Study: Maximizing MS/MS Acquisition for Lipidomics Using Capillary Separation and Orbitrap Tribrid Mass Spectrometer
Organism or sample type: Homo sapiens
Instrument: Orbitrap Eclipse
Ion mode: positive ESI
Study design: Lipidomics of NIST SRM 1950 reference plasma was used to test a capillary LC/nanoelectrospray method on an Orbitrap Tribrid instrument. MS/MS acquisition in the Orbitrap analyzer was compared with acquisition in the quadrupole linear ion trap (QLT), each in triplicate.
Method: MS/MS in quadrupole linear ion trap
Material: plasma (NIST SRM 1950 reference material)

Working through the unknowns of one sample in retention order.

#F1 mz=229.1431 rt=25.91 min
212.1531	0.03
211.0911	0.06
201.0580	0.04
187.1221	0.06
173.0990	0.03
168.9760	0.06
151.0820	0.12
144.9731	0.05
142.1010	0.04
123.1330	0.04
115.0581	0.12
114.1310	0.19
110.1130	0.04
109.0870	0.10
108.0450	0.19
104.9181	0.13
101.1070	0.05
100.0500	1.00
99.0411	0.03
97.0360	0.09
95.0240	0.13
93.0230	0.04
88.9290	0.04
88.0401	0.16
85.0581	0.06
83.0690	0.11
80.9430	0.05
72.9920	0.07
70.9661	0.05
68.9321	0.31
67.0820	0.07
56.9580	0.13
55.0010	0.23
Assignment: Unassigned.

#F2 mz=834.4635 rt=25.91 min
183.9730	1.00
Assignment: [M+Na]+ of C43H65N5O10; best candidate, uncertain: Telithromycin, CCC1OC(=O)C(C)C(=O)C(C)C(OC2OC(C)CC(N(C)C)C2O)C(C)(OC)CC(C)C(=O)C(C)C2N(CCCCn3cnc(-c4cccnc4)c3)C(=O)OC12C. Confidence 0.56.
Peak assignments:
m/z 183.9730 C3HN2NaO6+•
Candidates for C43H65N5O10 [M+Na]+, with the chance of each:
Telithromycin, CCC1OC(=O)C(C)C(=O)C(C)C(OC2OC(C)CC(N(C)C)C2O)C(C)(OC)CC(C)C(=O)C(C)C2N(CCCCn3cnc(-c4cccnc4)c3)C(=O)OC12C (56%)
none of these (44%)

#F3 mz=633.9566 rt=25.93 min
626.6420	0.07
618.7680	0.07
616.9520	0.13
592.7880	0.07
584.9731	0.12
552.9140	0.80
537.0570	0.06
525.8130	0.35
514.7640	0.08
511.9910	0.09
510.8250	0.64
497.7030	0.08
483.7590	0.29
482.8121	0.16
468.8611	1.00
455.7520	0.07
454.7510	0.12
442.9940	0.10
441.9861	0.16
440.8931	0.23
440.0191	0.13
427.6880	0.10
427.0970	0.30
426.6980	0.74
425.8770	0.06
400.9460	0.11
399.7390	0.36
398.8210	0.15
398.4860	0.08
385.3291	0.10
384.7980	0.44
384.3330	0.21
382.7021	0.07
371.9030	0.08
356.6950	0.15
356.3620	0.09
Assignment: Likely inorganic or metal-containing ion. Confidence 0.65.
